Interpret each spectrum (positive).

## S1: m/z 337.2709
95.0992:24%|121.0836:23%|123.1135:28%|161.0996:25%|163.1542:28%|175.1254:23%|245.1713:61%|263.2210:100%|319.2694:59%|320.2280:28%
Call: Best ion formula, uncertain: C21H37O3+. Some main peaks are unassigned, so the spectrum may be mixed. Eluted at 2064 s.

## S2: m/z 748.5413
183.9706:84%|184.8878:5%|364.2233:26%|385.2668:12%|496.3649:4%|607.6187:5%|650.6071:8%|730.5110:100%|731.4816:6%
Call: Tentative formulas, best first: C40H79NO9P+ 0.49. Eluted at 2040 s.

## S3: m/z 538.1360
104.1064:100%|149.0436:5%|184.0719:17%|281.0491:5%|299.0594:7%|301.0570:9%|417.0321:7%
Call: Low-mass fragments fit 149.0436 C5H9O5+, 104.1064 C5H14NO+. Possible markers: 104.1064 (choline). Eluted at 2040 s.

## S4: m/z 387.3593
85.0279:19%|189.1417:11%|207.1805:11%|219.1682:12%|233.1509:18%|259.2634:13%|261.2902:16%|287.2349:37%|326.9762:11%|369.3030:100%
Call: Ion formula C27H47O+; adduct and structure open. A better scan would help confirm this. Some main peaks are unassigned, so the spectrum may be mixed. Eluted at 2055 s.

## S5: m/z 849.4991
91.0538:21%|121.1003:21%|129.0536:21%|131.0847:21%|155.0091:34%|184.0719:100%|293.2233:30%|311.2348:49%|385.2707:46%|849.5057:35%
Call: Low-mass fragments fit 131.0847 C10H11+, 129.0536 C6H9O3+, 121.1003 C9H13+, 91.0538 C7H7+. Possible markers: 91.0538 (benzyl or tropylium). Eluted at 2047 s.

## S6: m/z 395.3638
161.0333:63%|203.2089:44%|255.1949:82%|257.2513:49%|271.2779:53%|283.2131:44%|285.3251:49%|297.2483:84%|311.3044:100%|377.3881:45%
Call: No confident match or formula. Eluted at 2044 s.

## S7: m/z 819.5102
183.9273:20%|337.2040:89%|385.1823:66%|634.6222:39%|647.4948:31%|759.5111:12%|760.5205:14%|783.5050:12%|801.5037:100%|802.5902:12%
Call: Best ion formula, uncertain: C46H76O10P+. Another ion of the same compound would help confirm this. Eluted at 2058 s.

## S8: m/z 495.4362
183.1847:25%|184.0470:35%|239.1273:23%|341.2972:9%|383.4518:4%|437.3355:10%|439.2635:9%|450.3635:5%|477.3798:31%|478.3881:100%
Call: Ion formula C31H59O4+; adduct and structure open. A better scan would help confirm this. Some main peaks are unassigned, so the spectrum may be mixed. Eluted at 2069 s.

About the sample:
Organism: Mus musculus
This injection: material: lung; method: LC-MS/MS lipidomics, HSS T3 column, Velos Orbitrap, positive mode; strain: C57BL/6J
Data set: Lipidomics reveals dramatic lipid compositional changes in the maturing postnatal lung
